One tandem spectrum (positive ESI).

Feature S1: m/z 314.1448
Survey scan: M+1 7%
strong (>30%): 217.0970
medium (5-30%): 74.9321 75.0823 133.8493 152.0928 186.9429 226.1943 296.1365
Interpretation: Precursor loses H2O to 296.1365, C6H10O5 to 152.0928. RT = 10.5 min Collision energy 40.

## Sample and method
Instrument: Thermo Q Exactive Orbitrap
Run details: material: DMEM with 10% fetal bovine serum; run type: medium control; chromatography: HILIC; SeQuant ZIC-pHILIC 5um polymer, 150x2.1mm; group: +DON
Study: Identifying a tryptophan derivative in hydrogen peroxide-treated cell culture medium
